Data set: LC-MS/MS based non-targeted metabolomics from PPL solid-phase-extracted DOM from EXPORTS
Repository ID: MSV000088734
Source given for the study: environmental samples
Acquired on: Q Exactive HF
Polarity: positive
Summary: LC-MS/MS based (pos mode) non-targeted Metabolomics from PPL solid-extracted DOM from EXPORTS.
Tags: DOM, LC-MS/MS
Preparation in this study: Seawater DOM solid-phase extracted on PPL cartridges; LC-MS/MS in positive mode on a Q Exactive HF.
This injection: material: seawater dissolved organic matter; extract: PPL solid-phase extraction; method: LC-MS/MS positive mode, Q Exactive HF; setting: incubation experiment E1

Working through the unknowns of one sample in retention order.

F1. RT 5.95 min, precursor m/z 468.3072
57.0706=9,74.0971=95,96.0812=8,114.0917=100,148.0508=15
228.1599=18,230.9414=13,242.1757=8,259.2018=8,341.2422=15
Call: Fragments with one fitting formula: 114.0917 C6H12NO+, 96.0812 C6H10N+, 74.0971 C4H12N+. Tentative formulas, best first: C24H42N3O6+, score 0.47. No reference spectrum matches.

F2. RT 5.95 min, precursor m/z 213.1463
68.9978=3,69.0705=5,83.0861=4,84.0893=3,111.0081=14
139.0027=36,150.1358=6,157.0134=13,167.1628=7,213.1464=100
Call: Composition C10H22NaO3+; not identified further. Another ion of the same compound would help confirm this.

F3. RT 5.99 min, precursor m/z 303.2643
57.0706=10 C4H9+,74.0970=100 C4H12N+,114.0916=60 C6H12NO+ (C10H23NO2 lost),146.1176=12 C7H16NO2+ (C9H19NO lost),230.1750=11 C12H24NO3+ (C4H11N lost)
243.1383=3,257.1535=4
Call: Ion formula probably C16H35N2O3+.

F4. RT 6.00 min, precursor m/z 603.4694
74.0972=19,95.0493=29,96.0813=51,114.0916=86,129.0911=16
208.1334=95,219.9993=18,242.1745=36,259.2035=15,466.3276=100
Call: Fragments with one fitting formula: 129.0911 C7H13O2+, 114.0916 C6H12NO+, 96.0813 C6H10N+, 95.0493 C6H7O+. No formula scored well. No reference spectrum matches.

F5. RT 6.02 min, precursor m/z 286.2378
57.0706=14 C4H9+,70.0658=7 C4H8N+,74.0970=75 C4H12N+,81.0705=7 C6H9+,114.0917=100 C6H12NO+ (C10H20O2 lost)
115.0950=45,127.1116=18 C8H15O+ (C8H17NO2 lost),254.1767=7
Call: C16H32NO3+; most likely C16H31NO3 as [M+H]+. No structure assigned.

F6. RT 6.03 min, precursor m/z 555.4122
74.0972=19 C4H12N+,100.0762=8 C5H10NO+,114.0917=100 C6H12NO+,115.0757=8 C6H11O2+,115.0950=10
216.9512=20,227.1753=8 C12H23N2O2+,228.1591=23,341.2419=13,555.4149=6 C29H55N4O6+ precursor
Call: C29H55N4O6+; most likely C29H54N4O6 as [M+H]+. No structure assigned.
Chance of each structure for C29H54N4O6 [M+H]+: CCCCC(=O)NCCCCCC(=O)NCCCCCC(=O)NCCCCCC(=O)NCCCCCC(=O)O (in silico) (0.16); something else (0.84)

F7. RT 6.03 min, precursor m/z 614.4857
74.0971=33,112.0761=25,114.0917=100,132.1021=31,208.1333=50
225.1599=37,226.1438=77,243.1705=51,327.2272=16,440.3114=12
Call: Fragments with one fitting formula: 132.1021 C6H14NO2+, 114.0917 C6H12NO+, 112.0761 C6H10NO+, 74.0971 C4H12N+. No formula scored well. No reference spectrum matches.

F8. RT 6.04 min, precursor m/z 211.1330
71.0498=15 C4H7O+ (C8H12O2 lost),95.0860=6 C7H11+ (C5H8O3 lost),111.0444=20 C6H7O2+ (C6H12O lost),123.0806=100 C8H11O+ (C4H8O2 lost),125.0962=17 C8H13O+ (C4H6O2 lost)
151.1118=19 C10H15O+ (C2H4O2 lost),153.0910=83 C9H13O2+ (C3H6O lost),165.1276=12 C11H17O+ (CH2O2 lost),193.1218=8,211.1325=85 C12H19O3+ precursor
Call: C12H19O3+; most likely C12H18O3 as [M+H]+. No structure assigned.

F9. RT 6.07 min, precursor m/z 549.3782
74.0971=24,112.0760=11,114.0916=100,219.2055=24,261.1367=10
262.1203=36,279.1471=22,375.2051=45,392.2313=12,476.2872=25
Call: Fragments with one fitting formula: 114.0916 C6H12NO+, 112.0760 C6H10NO+, 74.0971 C4H12N+. No formula scored well. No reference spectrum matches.

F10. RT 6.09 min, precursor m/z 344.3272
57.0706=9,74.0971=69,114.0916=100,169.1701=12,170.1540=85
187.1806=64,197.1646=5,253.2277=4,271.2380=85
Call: Fragments with one fitting formula: 169.1701 C10H21N2+, 114.0916 C6H12NO+, 74.0971 C4H12N+. No formula scored well. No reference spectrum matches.

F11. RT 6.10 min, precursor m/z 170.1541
57.0706=64 C4H9+ (C6H11NO lost),71.0863=5 C5H11+ (C5H9NO lost),74.0971=5 C4H12N+ (C6H8O lost),86.0970=7 C5H12N+ (C5H8O lost),100.0762=7 C5H10NO+ (C5H10 lost)
114.0917=3 C6H12NO+ (C4H8 lost),128.9511=8,146.9614=7,170.1541=100 C10H20NO+ precursor
Call: C10H20NO+; most likely C10H19NO as [M+H]+. No structure assigned.

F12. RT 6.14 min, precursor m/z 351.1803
107.0860=24 C8H11+,114.0917=100,133.1014=22 C10H13+,157.1008=22 C12H13+ (C7H14O6 lost),159.1170=19 C12H15+ (C7H12O6 lost)
171.1168=27 C13H15+ (C6H12O6 lost),173.0963=23 C12H13O+ (C7H14O5 lost),185.1328=20 C14H17+ (C5H10O6 lost),287.1644=21 C18H23O3+ (CH2O2 + H2O lost),333.2069=26
Call: C19H27O6+; most likely C19H26O6 as [M+H]+. No structure assigned.

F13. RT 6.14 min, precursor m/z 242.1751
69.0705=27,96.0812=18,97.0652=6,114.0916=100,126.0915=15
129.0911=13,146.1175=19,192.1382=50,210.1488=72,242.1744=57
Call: Mass differences fit CH4O to 210.1488. Fragments with one fitting formula: 129.0911 C7H13O2+, 126.0915 C7H12NO+, 114.0916 C6H12NO+, 97.0652 C6H9O+, 96.0812 C6H10N+, 69.0705 C5H9+. No formula scored well. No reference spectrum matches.

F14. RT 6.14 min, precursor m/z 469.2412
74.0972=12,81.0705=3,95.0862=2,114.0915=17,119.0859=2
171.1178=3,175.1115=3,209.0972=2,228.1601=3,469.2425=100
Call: Ion formula probably C22H38NaO9+. Another ion of the same compound would help confirm this.

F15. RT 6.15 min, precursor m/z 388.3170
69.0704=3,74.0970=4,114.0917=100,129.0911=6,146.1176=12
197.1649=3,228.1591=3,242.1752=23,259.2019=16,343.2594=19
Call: Mass differences fit C2H7N to 343.2594. Fragments with one fitting formula: 146.1176 C7H16NO2+, 129.0911 C7H13O2+, 114.0917 C6H12NO+. Tentative formulas, best first: C20H42N3O4+, score 0.21. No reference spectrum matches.

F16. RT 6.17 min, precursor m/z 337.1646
114.0916=100,119.0856=18 C9H11+,121.1014=14 C9H13+,157.1016=15 C12H13+ (C6H12O6 lost),159.1170=17 C12H15+ (C6H10O6 lost)
185.1328=15 C14H17+ (C4H8O6 lost),231.1374=20,245.1540=17 C16H21O2+ (C2H4O4 lost),273.1490=21 C17H21O3+ (CH2O2 + H2O lost),291.1601=16 C17H23O4+ (CH2O2 lost)
Call: C18H25O6+; most likely C18H24O6 as [M+H]+. No structure assigned.

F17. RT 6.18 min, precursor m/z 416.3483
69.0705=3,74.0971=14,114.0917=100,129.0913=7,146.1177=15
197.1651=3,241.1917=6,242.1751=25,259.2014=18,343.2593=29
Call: Fragments with one fitting formula: 146.1177 C7H16NO2+, 129.0913 C7H13O2+, 114.0917 C6H12NO+, 74.0971 C4H12N+. Tentative formulas, best first: C22H46N3O4+, score 0.33. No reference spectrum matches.

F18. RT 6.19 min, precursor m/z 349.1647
114.0917=100,145.1011=19 C11H13+,171.1167=20 C13H15+ (C6H10O6 lost),218.1722=25,243.1375=25
257.1538=27 C17H21O2+ (C2H4O4 lost),285.1487=30 C18H21O3+ (CH2O2 + H2O lost),303.1597=26 C18H23O4+ (CH2O2 lost),331.1512=24,349.1626=28 C19H25O6+ precursor
Call: C19H25O6+; most likely C19H24O6 as [M+H]+. No structure assigned.

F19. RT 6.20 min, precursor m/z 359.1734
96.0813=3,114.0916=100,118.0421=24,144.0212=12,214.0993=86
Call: Fragments with one fitting formula: 114.0916 C6H12NO+. Tentative formulas, best first: C16H28N2O5P+, score 0.21. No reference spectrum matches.

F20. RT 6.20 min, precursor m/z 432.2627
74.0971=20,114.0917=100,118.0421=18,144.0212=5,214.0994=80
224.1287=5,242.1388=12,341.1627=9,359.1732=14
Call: Fragments with one fitting formula: 114.0917 C6H12NO+, 74.0971 C4H12N+. No formula scored well. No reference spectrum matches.

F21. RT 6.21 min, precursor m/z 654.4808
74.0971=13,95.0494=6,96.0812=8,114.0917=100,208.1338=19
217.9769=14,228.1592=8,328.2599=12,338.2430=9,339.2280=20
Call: Fragments with one fitting formula: 114.0917 C6H12NO+, 96.0812 C6H10N+, 95.0494 C6H7O+, 74.0971 C4H12N+. No formula scored well. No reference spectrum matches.

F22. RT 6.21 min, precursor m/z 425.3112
57.0342=7 C3H5O+,59.0499=100 C3H7O+,74.0971=15,75.1002=3,114.0917=48
115.0952=14,117.0913=15 C6H13O2+,210.1493=6,211.1525=7,280.2271=7
Call: [M+H]+ of C21H44O8; probably PPG (7), CC(O)COC(C)COC(C)COC(C)COC(C)COC(C)COC(C)CO or a near isomer. Likely class: Organooxygen compounds.
Chance of each structure for C21H44O8 [M+H]+: PPG (7), CC(O)COC(C)COC(C)COC(C)COC(C)COC(C)COC(C)CO (0.48); something else (0.52)

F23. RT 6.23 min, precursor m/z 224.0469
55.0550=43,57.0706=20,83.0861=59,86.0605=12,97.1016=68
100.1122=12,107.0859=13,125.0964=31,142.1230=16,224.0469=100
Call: Fragments with one fitting formula: 107.0859 C8H11+, 86.0605 C4H8NO+. No formula scored well. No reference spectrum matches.

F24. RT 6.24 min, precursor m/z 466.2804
57.0706=10 C4H9+,74.0970=96 C4H12N+,84.0449=19 C4H6NO+,102.0554=30 C4H8NO2+,114.0916=6 C6H12NO+
124.0759=14 C7H10NO+,142.0865=10 C7H12NO2+,234.1490=13 C14H20NO2+,448.2695=100,466.2803=31 C25H40NO7+ precursor
Call: Ion formula probably C25H40NO7+.

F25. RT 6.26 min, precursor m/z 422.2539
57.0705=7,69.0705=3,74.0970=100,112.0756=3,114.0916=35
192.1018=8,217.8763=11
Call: Tentative formulas, best first: C23H36NO6+, score 0.79. Under C23H36NO6+: fragment formulas: 192.1018 C11H14NO2+, 57.0705 C4H9+. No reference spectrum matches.

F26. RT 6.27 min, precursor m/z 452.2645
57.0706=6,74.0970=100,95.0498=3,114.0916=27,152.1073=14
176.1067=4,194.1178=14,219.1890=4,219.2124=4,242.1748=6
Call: Fragments with one fitting formula: 152.1073 C9H14NO+, 114.0916 C6H12NO+, 74.0970 C4H12N+. No formula scored well. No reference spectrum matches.

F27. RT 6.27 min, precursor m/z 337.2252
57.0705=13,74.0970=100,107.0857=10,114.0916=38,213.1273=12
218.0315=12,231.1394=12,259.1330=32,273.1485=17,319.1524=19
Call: Fragments with one fitting formula: 114.0916 C6H12NO+, 107.0857 C8H11+, 74.0970 C4H12N+, 57.0705 C4H9+. No formula scored well. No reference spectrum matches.

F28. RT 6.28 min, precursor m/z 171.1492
55.0550=11 C4H7+ (C5H12N2O lost),72.0450=88 C3H6NO+ (C6H13N lost),83.0861=23 C6H11+ (C3H8N2O lost),89.0714=100 C3H9N2O+ (C6H10 lost),89.9402=8
130.9670=8,143.0857=13,148.9770=31,156.0934=23,171.1490=92 C9H19N2O+ precursor
Call: Tentatively 3-Cyclohexyl-1,1-dimethylurea, CN(C)C(=O)NC1CCCCC1 (C9H18N2O, [M+H]+).
Chance of each structure for C9H18N2O [M+H]+: 3-Cyclohexyl-1,1-dimethylurea, CN(C)C(=O)NC1CCCCC1 (0.55); something else (0.45)

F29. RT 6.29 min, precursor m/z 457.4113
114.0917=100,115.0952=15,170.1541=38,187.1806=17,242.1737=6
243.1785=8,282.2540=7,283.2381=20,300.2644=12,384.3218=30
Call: Fragments with one fitting formula: 170.1541 C10H20NO+, 114.0917 C6H12NO+. No formula scored well. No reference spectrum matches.

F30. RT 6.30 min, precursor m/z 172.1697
57.0706=3 C4H9+ (C6H13NO lost),89.9404=1,112.1124=6 C7H14N+ (C3H8O lost),114.0916=12 C6H12NO+ (C4H10 lost),128.1073=1 C7H14NO+ (C3H8 lost)
129.1150=8,130.1228=11 C7H16NO+ (C3H6 lost),130.9665=1,148.9771=3,172.1696=100 C10H22NO+ precursor
Call: Tentatively WS-23, CNC(=O)C(C)(C(C)C)C(C)C (C10H21NO, [M+H]+).
Chance of each structure for C10H21NO [M+H]+: WS-23, CNC(=O)C(C)(C(C)C)C(C)C (0.54); something else (0.46)

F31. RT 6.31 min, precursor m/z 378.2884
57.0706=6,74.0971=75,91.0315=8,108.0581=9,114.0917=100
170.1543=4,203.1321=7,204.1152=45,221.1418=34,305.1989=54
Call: Fragments with one fitting formula: 114.0917 C6H12NO+, 74.0971 C4H12N+. No formula scored well. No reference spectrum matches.

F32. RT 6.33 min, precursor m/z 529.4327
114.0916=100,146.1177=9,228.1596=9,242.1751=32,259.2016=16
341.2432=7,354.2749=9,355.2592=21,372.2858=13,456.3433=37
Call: Fragments with one fitting formula: 146.1177 C7H16NO2+, 114.0916 C6H12NO+. No formula scored well. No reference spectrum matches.

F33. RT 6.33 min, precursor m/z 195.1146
57.0706=3 C4H9+ (C4H11O3P lost),69.0705=7 C5H9+ (C3H11O3P lost),121.0415=4,125.0364=17 C3H10O3P+ (C5H10 lost),135.0569=3
137.0363=5 C4H10O3P+ (C4H10 lost),139.0519=15 C4H12O3P+ (C4H8 lost),153.0676=6 C5H14O3P+ (C3H6 lost),177.1042=4,195.1146=100 C8H20O3P+ precursor
Call: Tentatively Octylphosphonic acid, CCCCCCCCP(=O)(O)O or a related isomer (C8H19O3P, [M+H]+). Likely class: Organic phosphonic acids and derivatives.
Chance of each structure for C8H19O3P [M+H]+: Octylphosphonic acid, CCCCCCCCP(=O)(O)O (0.42); something else (0.58)

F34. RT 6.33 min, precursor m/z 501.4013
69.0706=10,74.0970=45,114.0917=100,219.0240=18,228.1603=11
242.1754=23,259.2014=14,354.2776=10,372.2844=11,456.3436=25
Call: Fragments with one fitting formula: 114.0917 C6H12NO+, 74.0970 C4H12N+, 69.0706 C5H9+. Tentative formulas, best first: C26H53N4O5+, score 0.12. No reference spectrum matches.
